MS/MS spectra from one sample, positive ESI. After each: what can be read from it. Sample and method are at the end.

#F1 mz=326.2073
70.0654(100%) C4H8N+; 213.1234(90%) C10H17N2O3+
211.1441(36%) C11H19N2O2+; 183.1489(35%) C10H19N2O+
86.0965(32%) C5H12N+; 116.0705(19%) C5H10NO2+
156.0766(8%) C6H10N3O2+; 98.0601(7%) C5H8NO+
326.2093(7%) C16H28N3O4+ precursor; 126.0548(5%) C6H8NO2+
110.0712(5%) C5H8N3+
-> [M+H]+ of C16H27N3O4; a weak lead is Ile-Pro-Pro, CCC(C)C(N)C(=O)N1CCCC1C(=O)N1CCCC1C(=O)O or something close to it. Retention time: 1.1 min.
Chance of each structure for C16H27N3O4 [M+H]+: Ile-Pro-Pro, CCC(C)C(N)C(=O)N1CCCC1C(=O)N1CCCC1C(=O)O: 0.57; Leu-Pro-Pro, CC(C)CC(N)C(=O)N1CCCC1C(=O)N1CCCC1C(=O)O: 0.13; other: 0.30

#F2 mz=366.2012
136.0757(100%) C8H10NO+; 86.0966(77%) C5H12N+
249.1598(55%) C14H21N2O2+; 110.0714(13%) C5H8N3+
120.0807(13%) C8H10N+; 251.1503(12%)
277.1539(10%) C15H21N2O3+; 70.0656(8%) C4H8N+
129.1026(7%) C6H13N2O+; 223.1552(6%)
156.0763(6%) C6H10N3O2+
-> [M+H]+ of C18H27N3O5; a weak lead is Tyr-Leu-Ala, CC(C)CC(NC(=O)C(N)Cc1ccc(O)cc1)C(=O)NC(C)C(=O)O or something close to it. Retention time: 1.2 min.
Chance of each structure for C18H27N3O5 [M+H]+: Tyr-Leu-Ala, CC(C)CC(NC(=O)C(N)Cc1ccc(O)cc1)C(=O)NC(C)C(=O)O: 0.08; Tyr-Ile-Ala, CCC(C)C(NC(=O)C(N)Cc1ccc(O)cc1)C(=O)NC(C)C(=O)O: 0.03; other: 0.89

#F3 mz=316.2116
316.2117(100%) C16H30NO5+ precursor; 216.1232(92%) C10H18NO4+
86.0965(65%) C5H12N+; 159.0649(30%) C7H11O4+
176.0914(22%) C7H14NO4+; 199.1801(20%)
72.0811(14%) C4H10N+; 84.0809(11%) C5H10N+
115.0390(8%) C5H7O3+; 70.0655(8%) C4H8N+
102.0913(7%) C5H12NO+; 116.0706(7%) C5H10NO2+
129.1022(6%); 173.1284(5%)
123.1170(5%) C9H15+; 85.0647(5%) C5H9O+
201.1234(4%); 313.3604(4%)
99.0438(4%) C5H7O2+
-> Tentatively COC(=O)CCC(=O)OCCN1C(C)(C)CC(O)CC1(C)C (C16H29NO5, [M+H]+). Retention time: 1.3 min.
Chance of each structure for C16H29NO5 [M+H]+: COC(=O)CCC(=O)OCCN1C(C)(C)CC(O)CC1(C)C: 0.55; C=C(CC(=O)OC)OOCCN1C(C)(C)CC(O)CC1(C)C: 0.04; other: 0.41

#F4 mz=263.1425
86.0965(100%) C5H12N+; 150.0583(16%) C5H12NO2S+
70.0654(13%) C4H8N+; 133.0316(4%) C5H9O2S+
263.1426(4%) C11H23N2O3S+ precursor
-> Ion C11H23N2O3S+, likely [M+H]+ of C11H22N2O3S; structure open. Class: Carboxylic acids and derivatives. Retention time: 1.4 min.
Chance of each structure for C11H22N2O3S [M+H]+: Leu-met, CSCCC(NC(=O)C(N)CC(C)C)C(=O)O: 0.17; H-Ile-Met-OH, CCC(C)C(N)C(=O)NC(CCSC)C(=O)O: 0.07; other: 0.76

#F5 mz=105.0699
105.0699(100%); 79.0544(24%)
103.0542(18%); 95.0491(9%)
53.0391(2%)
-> The ion is C8H9+. Retention time: 1.1 min.

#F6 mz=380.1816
120.0808(100%) C8H10N+; 219.1493(59%) C13H19N2O+
72.0811(32%) C4H10N+; 247.1443(10%) C14H19N2O2+
86.0965(7%) C5H12N+; 233.1132(5%) C9H17N2O5+
-> [M+H]+ of C18H25N3O6; a weak lead is Val-Phe-Asp, CC(C)C(N)C(=O)NC(Cc1ccccc1)C(=O)NC(CC(=O)O)C(=O)O or something close to it. Retention time: 1.1 min.
Chance of each structure for C18H25N3O6 [M+H]+: Val-Phe-Asp, CC(C)C(N)C(=O)NC(Cc1ccccc1)C(=O)NC(CC(=O)O)C(=O)O: 0.62; other: 0.38

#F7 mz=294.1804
120.0807(100%) C8H10N+; 129.1022(65%) C6H13N2O+
84.0809(62%) C5H10N+; 147.1128(44%) C6H15N2O2+
130.0860(41%) C6H12NO2+; 294.1811(32%) C15H24N3O3+ precursor
86.0965(22%) C5H12N+; 72.0810(14%) C4H10N+
104.0704(12%) C4H10NO2+; 70.0654(10%) C4H8N+
101.1073(7%) C5H13N2+; 110.0712(7%) C5H8N3+
276.1721(6%); 277.1552(5%) C15H21N2O3+
181.0509(4%)
-> [M+H]+ of C15H23N3O3; probably phenylalanyllysine, NCCCCC(NC(=O)C(N)Cc1ccccc1)C(=O)O or a near isomer. Retention time: 1.2 min.
Chance of each structure for C15H23N3O3 [M+H]+: phenylalanyllysine, NCCCCC(NC(=O)C(N)Cc1ccccc1)C(=O)O: 0.72; other: 0.28

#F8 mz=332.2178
86.0965(100%) C5H12N+; 199.1803(28%) C11H23N2O+
72.0811(14%) C4H10N+; 227.1754(10%) C12H23N2O2+
173.0921(8%) C7H13N2O3+; 132.1022(8%) C6H14NO2+
187.1079(5%) C8H15N2O3+; 185.1649(5%) C10H21N2O+
155.0808(5%) C7H11N2O2+; 102.0550(4%) C4H8NO2+
-> Ion C15H30N3O5+, likely [M+H]+ of C15H29N3O5; structure open. Class: Polypeptides. Retention time: 1.1 min.
Chance of each structure for C15H29N3O5 [M+H]+: Ile-Ile-Ser, CCC(C)C(N)C(=O)NC(C(=O)NC(CO)C(=O)O)C(C)CC: 0.09; Ile-Leu-Ser, CCC(C)C(N)C(=O)NC(CC(C)C)C(=O)NC(CO)C(=O)O: 0.08; Leu-Ile-Ser, CCC(C)C(NC(=O)C(N)CC(C)C)C(=O)NC(CO)C(=O)O: 0.07; Leu-Leu-Ser, CC(C)CC(N)C(=O)NC(CC(C)C)C(=O)NC(CO)C(=O)O: 0.05; other: 0.71

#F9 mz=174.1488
100.1121(100%) C6H14N+; 70.0655(83%) C4H8N+
174.1488(40%) C9H20NO2+ precursor; 71.0495(21%) C4H7O+
114.0550(19%); 60.0560(14%)
104.0708(5%) C4H10NO2+; 71.0858(4%) C5H11+
-> Ion C9H20NO2+, likely [M+H]+ of C9H19NO2; structure open. Retention time: 1.0 min.

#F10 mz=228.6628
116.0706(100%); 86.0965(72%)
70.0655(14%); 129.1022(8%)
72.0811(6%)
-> Unknown. Retention time: 1.3 min.

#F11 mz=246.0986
246.0984(100%) C11H12N5O2+ precursor; 187.0502(40%) C10H7N2O2+
217.0721(35%) C10H9N4O2+; 229.0717(34%) C11H9N4O2+
203.0926(30%) C10H11N4O+; 193.0606(22%)
84.0809(13%); 175.1189(12%)
86.0965(10%); 70.0655(10%) C4H8N+
133.0761(8%) C8H9N2+; 159.0550(7%) C9H7N2O+
129.1019(7%); 186.0663(7%) C10H8N3O+
147.1124(7%); 72.0810(6%)
158.0714(6%) C9H8N3+; 60.0560(5%)
116.0706(5%); 165.0662(5%) C8H9N2O2+
115.0503(4%) C4H7N2O2+; 158.0924(4%)
176.0817(4%) C9H10N3O+; 130.0859(4%)
120.0807(4%) C8H10N+; 114.0656(4%) C4H8N3O+
204.0772(3%) C10H10N3O2+; 217.0518(3%)
-> Tentatively N=C1NC(=O)C(=C2CCNC(=O)c3[nH]ccc32)N1 (C11H11N5O2, [M+H]+). Retention time: 1.1 min.
Chance of each structure for C11H11N5O2 [M+H]+: N=C1NC(=O)C(=C2CCNC(=O)c3[nH]ccc32)N1: 0.56; NC1=NC(=C2CNC(=O)c3[nH]ccc3C2)C(=O)N1: 0.06; other: 0.38

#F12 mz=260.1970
147.1128(100%) C6H15N2O2+; 129.1023(85%) C6H13N2O+
86.0965(80%) C5H12N+; 84.0809(70%) C5H10N+
130.0863(62%) C6H12NO2+; 260.1967(49%) C12H26N3O3+ precursor
242.1873(8%) C12H24N3O2+; 120.0808(7%) C8H10N+
70.0654(7%) C4H8N+; 147.0770(6%) C5H11N2O3+
84.0445(5%) C4H6NO+; 101.1073(5%) C5H13N2+
-> Ion C12H26N3O3+, likely [M+H]+ of C12H25N3O3; structure open. Retention time: 1.3 min.
Chance of each structure for C12H25N3O3 [M+H]+: isoleucyl-lysine, CCC(C)C(N)C(=O)NC(CCCCN)C(=O)O: 0.20; leucyllysine, CC(C)CC(N)C(=O)NC(CCCCN)C(=O)O: 0.12; other: 0.68

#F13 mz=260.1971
84.0809(100%) C5H10N+; 147.1127(99%) C6H15N2O2+
129.1021(92%) C6H13N2O+; 86.0965(74%) C5H12N+
130.0861(64%) C6H12NO2+; 260.1967(50%) C12H26N3O3+ precursor
242.1863(9%) C12H24N3O2+; 101.1072(8%) C5H13N2+
243.1702(7%) C12H23N2O3+; 120.0814(4%) C8H10N+
225.1590(4%) C12H21N2O2+
-> Ion C12H26N3O3+, likely [M+H]+ of C12H25N3O3; structure open. Class: Carboxylic acids and derivatives. Retention time: 1.6 min.
Chance of each structure for C12H25N3O3 [M+H]+: isoleucyl-lysine, CCC(C)C(N)C(=O)NC(CCCCN)C(=O)O: 0.20; leucyllysine, CC(C)CC(N)C(=O)NC(CCCCN)C(=O)O: 0.12; other: 0.68

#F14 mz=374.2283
86.0965(100%) C5H12N+; 199.1804(43%) C11H23N2O+
227.1755(13%) C12H23N2O2+; 261.1437(6%) C11H21N2O5+
147.0762(6%) C5H11N2O3+; 148.0602(6%) C5H10NO4+
-> [M+H]+ of C17H31N3O6; a weak lead is Ile-Ile-Glu, CCC(C)C(N)C(=O)NC(C(=O)NC(CCC(=O)O)C(=O)O)C(C)CC or something close to it. Retention time: 1.1 min.
Chance of each structure for C17H31N3O6 [M+H]+: Ile-Ile-Glu, CCC(C)C(N)C(=O)NC(C(=O)NC(CCC(=O)O)C(=O)O)C(C)CC: 0.16; Leu-Leu-Glu, CC(C)CC(N)C(=O)NC(CC(C)C)C(=O)NC(CCC(=O)O)C(=O)O: 0.10; Ile-Leu-Glu, CCC(C)C(N)C(=O)NC(CC(C)C)C(=O)NC(CCC(=O)O)C(=O)O: 0.07; Leu-Ile-Glu, CCC(C)C(NC(=O)C(N)CC(C)C)C(=O)NC(CCC(=O)O)C(=O)O: 0.05; other: 0.62

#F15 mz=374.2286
86.0965(100%) C5H12N+; 199.1803(39%) C11H23N2O+
227.1754(10%) C12H23N2O2+; 148.0602(8%) C5H10NO4+
261.1432(7%)
-> [M+H]+ of C17H31N3O6; a weak lead is Ile-Ile-Glu, CCC(C)C(N)C(=O)NC(C(=O)NC(CCC(=O)O)C(=O)O)C(C)CC or something close to it. Retention time: 1.6 min.
Chance of each structure for C17H31N3O6 [M+H]+: Ile-Ile-Glu, CCC(C)C(N)C(=O)NC(C(=O)NC(CCC(=O)O)C(=O)O)C(C)CC: 0.17; Leu-Leu-Glu, CC(C)CC(N)C(=O)NC(CC(C)C)C(=O)NC(CCC(=O)O)C(=O)O: 0.10; Ile-Leu-Glu, CCC(C)C(N)C(=O)NC(CC(C)C)C(=O)NC(CCC(=O)O)C(=O)O: 0.07; Leu-Ile-Glu, CCC(C)C(NC(=O)C(N)CC(C)C)C(=O)NC(CCC(=O)O)C(=O)O: 0.05; other: 0.61

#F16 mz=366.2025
136.0757(100%) C8H10NO+; 249.1596(49%) C14H21N2O2+
86.0965(42%) C5H12N+; 120.0807(13%) C8H10N+
277.1548(7%) C15H21N2O3+; 72.0810(6%) C4H10N+
203.1394(6%) C9H19N2O3+
-> [M+H]+ of C18H27N3O5; a weak lead is Tyr-Leu-Ala, CC(C)CC(NC(=O)C(N)Cc1ccc(O)cc1)C(=O)NC(C)C(=O)O or something close to it. Retention time: 1.5 min.
Chance of each structure for C18H27N3O5 [M+H]+: Tyr-Leu-Ala, CC(C)CC(NC(=O)C(N)Cc1ccc(O)cc1)C(=O)NC(C)C(=O)O: 0.08; Tyr-Ile-Ala, CCC(C)C(NC(=O)C(N)Cc1ccc(O)cc1)C(=O)NC(C)C(=O)O: 0.03; other: 0.89

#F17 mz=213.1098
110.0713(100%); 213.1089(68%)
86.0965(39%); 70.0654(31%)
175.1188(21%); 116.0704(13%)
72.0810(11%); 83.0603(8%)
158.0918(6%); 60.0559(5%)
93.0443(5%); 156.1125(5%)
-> Fragments with one fitting formula: 158.0918 C6H12N3O2+, 110.0713 C5H8N3+, 83.0603 C4H7N2+, 72.0810 C4H10N+, 70.0654 C4H8N+. Commonly read as 110.0713 (histidine immonium), 70.0654 (proline immonium), though other structures fit. Candidate ion formulas, none certain: C7H13N6O2+ 0.11. Retention time: 1.6 min.

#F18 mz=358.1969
86.0965(100%) C5H12N+; 116.0706(99%) C5H10NO2+
215.1387(37%) C10H19N2O3+; 70.0654(28%) C4H8N+
243.1338(20%) C11H19N2O4+; 201.1231(13%) C9H17N2O3+
227.1019(12%) C10H15N2O4+; 129.1022(11%) C6H13N2O+
102.0550(10%) C4H8NO2+; 72.0811(6%) C4H10N+
84.0445(6%) C4H6NO+; 130.1056(5%)
-> [M+H]+ of C16H27N3O6; a weak lead is Ile-Glu-Pro, CCC(C)C(N)C(=O)NC(CCC(=O)O)C(=O)N1CCCC1C(=O)O or something close to it. Retention time: 1.1 min.
Chance of each structure for C16H27N3O6 [M+H]+: Ile-Glu-Pro, CCC(C)C(N)C(=O)NC(CCC(=O)O)C(=O)N1CCCC1C(=O)O: 0.26; Leu-Glu-Pro, CC(C)CC(N)C(=O)NC(CCC(=O)O)C(=O)N1CCCC1C(=O)O: 0.08; other: 0.66

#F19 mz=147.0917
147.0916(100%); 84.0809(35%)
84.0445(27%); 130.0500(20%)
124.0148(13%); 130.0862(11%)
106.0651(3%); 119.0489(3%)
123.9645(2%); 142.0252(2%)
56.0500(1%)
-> The ion is C9H11N2+. This ion alone may not settle the call. Retention time: 1.2 min.

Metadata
Source given for the study: environmental samples
Mass spectrometer: Q Exactive
Preparation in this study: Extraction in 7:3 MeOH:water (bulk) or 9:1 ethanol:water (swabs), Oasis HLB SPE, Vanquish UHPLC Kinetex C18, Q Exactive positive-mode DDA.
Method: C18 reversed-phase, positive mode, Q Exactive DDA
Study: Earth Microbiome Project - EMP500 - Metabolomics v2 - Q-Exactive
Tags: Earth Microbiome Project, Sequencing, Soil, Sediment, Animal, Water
